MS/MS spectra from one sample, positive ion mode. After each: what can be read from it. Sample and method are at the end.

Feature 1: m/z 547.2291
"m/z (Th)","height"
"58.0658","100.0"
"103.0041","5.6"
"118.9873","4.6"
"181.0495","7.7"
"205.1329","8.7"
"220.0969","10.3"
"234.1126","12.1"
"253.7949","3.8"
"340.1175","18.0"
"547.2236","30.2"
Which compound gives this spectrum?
Likely formula C27H34N2O10 ([M+H]+, ion C27H35N2O10+). A better scan would help confirm this. (p = 0.78). Eluted at 231 s.
Ranked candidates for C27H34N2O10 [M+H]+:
  19% C=CC1C(OC2OC(CO)C(O)C(O)C2O)OC=C(C(=O)OC)C1CC1NCCc2c1[nH]c1ccc(O)cc21
  81% other
Fragment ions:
  58.0658 = C3H8N+
  181.0495 = C9H9O4+
  205.1329 = C12H17N2O+
  220.0969 = C12H14NO3+
  234.1126 = C13H16NO3+
  340.1175 = C19H18NO5+
  547.2236 = C27H35N2O10+ (precursor)

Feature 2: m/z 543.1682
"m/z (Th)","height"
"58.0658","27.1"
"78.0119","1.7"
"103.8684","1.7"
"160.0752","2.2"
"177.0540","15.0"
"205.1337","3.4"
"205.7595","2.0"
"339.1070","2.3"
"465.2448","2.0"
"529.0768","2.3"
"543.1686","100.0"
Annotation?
Composition C22H32NaO14+; not identified further. A better scan would help confirm this. Eluted at 233 s.

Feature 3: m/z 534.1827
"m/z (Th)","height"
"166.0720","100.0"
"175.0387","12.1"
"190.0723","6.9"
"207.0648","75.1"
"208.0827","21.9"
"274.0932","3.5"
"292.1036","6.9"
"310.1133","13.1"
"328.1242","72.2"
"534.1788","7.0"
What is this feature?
Fragments with one fitting formula: 166.0720 C6H8N5O+. Formula candidates: C23H28N5O10+ (83% of fragment height); C23H36NO9S2+ (83% of fragment height). Eluted at 235 s.

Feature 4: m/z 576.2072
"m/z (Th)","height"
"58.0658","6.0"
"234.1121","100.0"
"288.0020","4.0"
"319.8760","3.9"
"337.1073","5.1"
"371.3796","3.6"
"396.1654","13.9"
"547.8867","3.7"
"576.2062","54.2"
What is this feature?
Likely formula C26H35NO12 ([M+Na]+, ion C26H35NNaO12+). This ion alone may not settle the call. (p = 0.80). Eluted at 238 s.
Fragment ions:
  58.0658 = C3H8N+
  234.1121 = C13H16NO3+
  396.1654 = C19H26NO8+
  576.2062 = C26H35NNaO12+ (precursor)

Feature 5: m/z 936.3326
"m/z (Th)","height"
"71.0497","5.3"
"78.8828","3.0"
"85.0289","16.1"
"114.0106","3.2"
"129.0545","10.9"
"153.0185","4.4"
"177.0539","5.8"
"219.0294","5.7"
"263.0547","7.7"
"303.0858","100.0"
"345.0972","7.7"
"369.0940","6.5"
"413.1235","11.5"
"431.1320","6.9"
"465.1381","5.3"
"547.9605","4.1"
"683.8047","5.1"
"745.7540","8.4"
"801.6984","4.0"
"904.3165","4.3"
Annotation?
Likely formula C40H54O24 ([M+NH4]+, ion C40H58NO24+). (p = 0.80). Eluted at 241 s.
Fragment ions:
  71.0497 = C4H7O+
  85.0289 = C4H5O2+
  129.0545 = C6H9O3+
  153.0185 = C7H5O4+
  177.0539 = C10H9O3+
  219.0294 = C11H7O5+
  263.0547 = C13H11O6+
  303.0858 = C16H15O6+
  345.0972 = C18H17O7+
  413.1235 = C22H21O8+
  431.1320 = C22H23O9+
  465.1381 = C22H25O11+

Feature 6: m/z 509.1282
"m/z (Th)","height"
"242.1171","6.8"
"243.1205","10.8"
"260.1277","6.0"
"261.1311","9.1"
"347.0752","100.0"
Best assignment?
Tentatively Spinacetin 3-glucoside, COc1cc(-c2oc3cc(O)c(OC)c(O)c3c(=O)c2OC2OC(CO)C(O)C(O)C2O)ccc1O or a related isomer (C23H24O13, [M+H]+). Class: Flavonoids. (p = 0.51). Eluted at 246 s.
Fragment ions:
  347.0752 = C17H15O8+

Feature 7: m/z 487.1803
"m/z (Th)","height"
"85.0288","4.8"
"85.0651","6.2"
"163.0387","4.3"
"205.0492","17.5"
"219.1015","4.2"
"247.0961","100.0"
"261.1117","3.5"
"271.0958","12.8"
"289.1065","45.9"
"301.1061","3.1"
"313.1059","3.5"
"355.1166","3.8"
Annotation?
Likely formula C22H30O12 ([M+H]+, ion C22H31O12+). (p = 0.80). Eluted at 247 s.
Ranked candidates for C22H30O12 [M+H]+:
  12% CC(C)(O)CC(O)Oc1c(CCC(=O)O)c(OC2OC(CO)C(O)C(O)C2O)cc2occc12
  6% CC(C)(O)C(O)COc1c(OC2OC(CO)C(O)C(O)C2O)c(CCC(=O)O)cc2ccoc12 (in silico)
  82% other
Fragment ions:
  85.0288 = C4H5O2+
  85.0651 = C5H9O+
  163.0387 = C9H7O3+
  205.0492 = C11H9O4+
  219.1015 = C13H15O3+
  247.0961 = C14H15O4+
  289.1065 = C16H17O5+

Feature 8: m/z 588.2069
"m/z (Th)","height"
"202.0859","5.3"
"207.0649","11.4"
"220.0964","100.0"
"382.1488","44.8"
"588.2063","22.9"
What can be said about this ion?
Formula candidates: C29H34NO12+ (100% of fragment height). Assuming C29H34NO12+: main product ions: 382.1488 C18H24NO8+, 220.0964 C12H14NO3+, 207.0649 C11H11O4+, 202.0859 C12H12NO2+. Eluted at 250 s.

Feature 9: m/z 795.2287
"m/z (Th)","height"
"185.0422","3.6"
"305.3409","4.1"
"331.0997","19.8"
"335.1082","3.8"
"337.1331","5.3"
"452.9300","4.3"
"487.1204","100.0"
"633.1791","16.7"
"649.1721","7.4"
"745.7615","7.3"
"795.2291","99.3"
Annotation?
Tentatively COc1cc(C2CC(=O)c3c(O)cc(OC4OC(CO)C(O)C(O)C4O)cc3O2)ccc1OC1OC(COC2OC(C)C(O)C(O)C2O)C(O)C(O)C1O or a related isomer (C34H44O20, [M+Na]+). Class: Flavonoids. (p = 0.51). Eluted at 250 s.
Ranked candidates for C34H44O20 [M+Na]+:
  8% COc1cc(C2Oc3cc(O)cc(OC4OC(CO)C(O)C(O)C4O)c3C=C2OC2OC(COC3OC(C)C(O)C(O)C3O)C(O)C(O)C2O)ccc1O
  4% COc1cc(C2CC(=O)c3c(O)cc(OC4OC(CO)C(O)C(O)C4O)cc3O2)ccc1OC1OC(COC2OC(C)C(O)C(O)C2O)C(O)C(O)C1O
  88% other
Fragment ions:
  331.0997 = C12H20NaO9+
  487.1204 = C22H24NaO11+
  633.1791 = C28H34NaO15+
  649.1721 = C28H34NaO16+
  795.2291 = C34H44NaO20+ (precursor)

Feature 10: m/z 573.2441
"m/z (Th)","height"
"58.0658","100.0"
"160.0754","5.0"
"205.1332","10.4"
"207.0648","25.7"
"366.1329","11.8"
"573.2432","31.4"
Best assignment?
Likely formula C29H36N2O10 ([M+H]+, ion C29H37N2O10+). Class: Organooxygen compounds. (p = 0.81). Eluted at 253 s.
Ranked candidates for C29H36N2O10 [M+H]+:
  9% COc1cc(C=CC(=O)OCC2OC(Oc3ccc4[nH]cc(CCN(C)C)c4c3)C(O)C(O)C2O)cc(OC)c1O (in silico)
  6% COc1cc(C=CC(=O)Oc2cccc3[nH]cc(CCN(C)C)c23)cc(OC)c1OC1OC(CO)C(O)C(O)C1O (in silico)
  85% other
Fragment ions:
  58.0658 = C3H8N+
  160.0754 = C10H10NO+
  205.1332 = C12H17N2O+
  207.0648 = C11H11O4+
  366.1329 = C21H20NO5+
  573.2432 = C29H37N2O10+ (precursor)

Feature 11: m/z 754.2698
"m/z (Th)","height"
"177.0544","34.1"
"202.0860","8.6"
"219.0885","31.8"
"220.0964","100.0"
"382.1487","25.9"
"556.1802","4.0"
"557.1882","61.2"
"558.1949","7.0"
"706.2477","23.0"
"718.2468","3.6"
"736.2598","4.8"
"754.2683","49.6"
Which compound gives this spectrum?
Formula candidates: C38H44NO15+ (98% of fragment height). The first would be C38H43NO15 as [M+H]+. Assuming C38H44NO15+: fragment formulas: 736.2598 C38H42NO14+, 706.2477 C37H40NO13+, 558.1949 C28H32NO11+, 382.1487 C18H24NO8+, 220.0964 C12H14NO3+, 202.0860 C12H12NO2+, 177.0544 C10H9O3+. Eluted at 256 s.

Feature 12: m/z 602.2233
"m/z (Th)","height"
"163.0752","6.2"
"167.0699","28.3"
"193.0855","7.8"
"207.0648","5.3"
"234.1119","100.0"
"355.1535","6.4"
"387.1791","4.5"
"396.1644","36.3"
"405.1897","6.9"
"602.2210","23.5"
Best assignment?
Formula candidates: C30H36NO12+ (100% of fragment height); C25H41NNaO12S+ (100% of fragment height). Assuming C30H36NO12+: peaks explained: 405.1897 C22H29O7+, 396.1644 C19H26NO8+, 387.1791 C22H27O6+, 355.1535 C21H23O5+, 234.1119 C13H16NO3+, 207.0648 C11H11O4+, 193.0855 C11H13O3+, 167.0699 C9H11O3+, 163.0752 C10H11O2+. Eluted at 257 s.

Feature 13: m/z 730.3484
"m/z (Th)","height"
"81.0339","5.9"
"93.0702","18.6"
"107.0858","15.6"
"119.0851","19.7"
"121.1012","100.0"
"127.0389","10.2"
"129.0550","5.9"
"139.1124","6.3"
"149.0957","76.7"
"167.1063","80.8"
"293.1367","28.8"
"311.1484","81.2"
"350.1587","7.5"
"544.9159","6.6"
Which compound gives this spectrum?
Fragments with one fitting formula: 149.0957 C10H13O+, 129.0550 C6H9O3+, 127.0389 C6H7O3+, 121.1012 C9H13+, 119.0851 C9H11+, 107.0858 C8H11+, 93.0702 C7H9+, 81.0339 C5H5O+. Formula candidates: C44H48N3O7+ (93% of fragment height). Eluted at 258 s.

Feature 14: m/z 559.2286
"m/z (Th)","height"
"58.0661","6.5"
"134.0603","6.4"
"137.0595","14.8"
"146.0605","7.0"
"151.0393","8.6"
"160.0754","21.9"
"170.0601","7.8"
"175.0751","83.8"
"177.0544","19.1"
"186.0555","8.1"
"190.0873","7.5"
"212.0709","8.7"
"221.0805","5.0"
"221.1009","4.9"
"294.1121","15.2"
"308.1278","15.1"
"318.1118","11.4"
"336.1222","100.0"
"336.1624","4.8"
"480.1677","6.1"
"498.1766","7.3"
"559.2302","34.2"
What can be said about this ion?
Best ion formula, uncertain: C28H35N2O10+. A better scan would help confirm this. (p = 0.69). Eluted at 260 s.
Ranked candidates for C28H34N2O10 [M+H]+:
  10% CNCCc1c[nH]c2ccc(OC3OC(COC(=O)C=Cc4cc(OC)c(O)c(OC)c4)C(O)C(O)C3O)cc12 (in silico)
  90% other
Fragment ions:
  58.0661 = C3H8N+
  134.0603 = C8H8NO+
  137.0595 = C8H9O2+
  146.0605 = C9H8NO+
  151.0393 = C8H7O3+
  160.0754 = C10H10NO+
  170.0601 = C11H8NO+
  175.0751 = C11H11O2+
  177.0544 = C10H9O3+
  186.0555 = C11H8NO2+
  212.0709 = C13H10NO2+
  221.0805 = C12H13O4+
  221.1009 = C9H17O6+
  294.1121 = C18H16NO3+
  308.1278 = C19H18NO3+
  318.1118 = C20H16NO3+
  336.1222 = C20H18NO4+
  498.1766 = C26H28NO9+ loss of C2H7NO
  559.2302 = C28H35N2O10+ (precursor)

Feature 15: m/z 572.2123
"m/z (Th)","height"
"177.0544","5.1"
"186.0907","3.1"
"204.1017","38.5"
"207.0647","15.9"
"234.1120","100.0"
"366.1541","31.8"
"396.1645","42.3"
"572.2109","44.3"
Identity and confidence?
Best ion formula, uncertain: C29H34NO11+. (p = 0.71). Eluted at 263 s.
Fragment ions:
  177.0544 = C10H9O3+
  204.1017 = C12H14NO2+
  207.0647 = C11H11O4+
  234.1120 = C13H16NO3+
  366.1541 = C18H24NO7+
  396.1645 = C19H26NO8+
  572.2109 = C29H34NO11+ (precursor)

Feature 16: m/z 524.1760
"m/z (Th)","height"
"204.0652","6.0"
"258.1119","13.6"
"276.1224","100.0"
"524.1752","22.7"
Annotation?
Best ion formula, uncertain: C24H30NO12+. A better scan would help confirm this. (p = 0.78). Eluted at 264 s.
Fragment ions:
  204.0652 = C11H10NO3+
  258.1119 = C15H16NO3+
  276.1224 = C15H18NO4+
  524.1752 = C24H30NO12+ (precursor)

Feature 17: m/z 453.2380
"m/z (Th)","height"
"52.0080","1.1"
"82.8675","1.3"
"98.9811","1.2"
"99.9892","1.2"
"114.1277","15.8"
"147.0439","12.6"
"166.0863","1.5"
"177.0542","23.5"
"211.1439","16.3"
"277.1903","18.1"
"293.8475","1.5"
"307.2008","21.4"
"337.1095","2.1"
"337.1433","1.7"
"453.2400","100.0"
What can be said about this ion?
Best ion formula, uncertain: C26H33N2O5+. (p = 0.79). Eluted at 265 s.
Ranked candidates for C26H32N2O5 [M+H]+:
  11% CCOCCCNC(=O)C1CC(c2ccccc2)CN1C(=O)c1cc(C2CC2)c(O)cc1O
  89% other
Fragment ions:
  114.1277 = C7H16N+
  147.0439 = C9H7O2+
  166.0863 = C9H12NO2+
  177.0542 = C10H9O3+
  211.1439 = C11H19N2O2+
  277.1903 = C16H25N2O2+
  307.2008 = C17H27N2O3+
  337.1433 = C21H21O4+
  453.2400 = C26H33N2O5+ (precursor)

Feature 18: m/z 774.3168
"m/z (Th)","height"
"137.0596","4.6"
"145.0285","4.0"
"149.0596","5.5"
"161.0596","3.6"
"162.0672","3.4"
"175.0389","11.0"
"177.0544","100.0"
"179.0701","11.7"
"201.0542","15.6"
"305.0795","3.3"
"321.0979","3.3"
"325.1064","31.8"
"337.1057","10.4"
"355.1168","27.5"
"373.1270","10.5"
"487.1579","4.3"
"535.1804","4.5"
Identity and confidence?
Likely formula C35H48O18 ([M+NH4]+, ion C35H52NO18+). (p = 0.81). Eluted at 268 s.
Fragment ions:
  137.0596 = C8H9O2+
  145.0285 = C9H5O2+
  149.0596 = C9H9O2+
  175.0389 = C10H7O3+
  177.0544 = C10H9O3+
  179.0701 = C10H11O3+
  201.0542 = C12H9O3+
  325.1064 = C19H17O5+
  337.1057 = C20H17O5+
  355.1168 = C20H19O6+
  373.1270 = C20H21O7+
  535.1804 = C26H31O12+

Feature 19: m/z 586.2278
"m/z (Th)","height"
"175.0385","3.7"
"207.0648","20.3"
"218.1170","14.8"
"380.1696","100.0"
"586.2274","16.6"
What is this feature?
Best ion formula, uncertain: C27H38NO13+. The selected precursor is its M+2 isotope peak. (p = 0.56). Eluted at 270 s.

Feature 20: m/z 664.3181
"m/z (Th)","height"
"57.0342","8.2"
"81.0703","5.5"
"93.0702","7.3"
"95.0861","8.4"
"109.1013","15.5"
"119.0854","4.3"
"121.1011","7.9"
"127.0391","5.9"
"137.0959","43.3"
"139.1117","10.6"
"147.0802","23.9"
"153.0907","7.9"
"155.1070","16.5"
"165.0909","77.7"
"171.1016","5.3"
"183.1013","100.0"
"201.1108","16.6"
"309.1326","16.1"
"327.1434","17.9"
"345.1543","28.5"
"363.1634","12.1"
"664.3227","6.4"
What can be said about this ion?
Fragments with one fitting formula: 171.1016 C9H15O3+, 155.1070 C9H15O2+, 139.1117 C9H15O+, 137.0959 C9H13O+, 127.0391 C6H7O3+, 121.1011 C9H13+, 109.1013 C8H13+, 93.0702 C7H9+, 81.0703 C6H9+. Formula candidates: C30H50NO15+ (88% of fragment height). Eluted at 270 s.

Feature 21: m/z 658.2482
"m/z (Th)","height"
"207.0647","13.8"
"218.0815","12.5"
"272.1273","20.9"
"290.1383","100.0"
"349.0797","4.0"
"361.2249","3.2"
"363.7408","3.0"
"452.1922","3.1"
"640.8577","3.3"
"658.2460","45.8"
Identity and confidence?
Formula candidates: C33H40NO13+ (77% of fragment height). Eluted at 276 s.

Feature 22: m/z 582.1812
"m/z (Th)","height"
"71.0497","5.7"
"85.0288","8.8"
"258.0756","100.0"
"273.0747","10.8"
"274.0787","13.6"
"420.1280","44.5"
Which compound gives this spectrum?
Best ion formula, uncertain: C26H32NO14+. (p = 0.87). Eluted at 276 s.
Fragment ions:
  71.0497 = C4H7O+
  85.0288 = C4H5O2+
  258.0756 = C14H12NO4+
  273.0747 = C15H13O5+
  420.1280 = C20H22NO9+

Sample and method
Source: Citrus hystrix
MS platform: Orbitrap Fusion
Material: stem
Setting: botanical garden, adult live plants
Project: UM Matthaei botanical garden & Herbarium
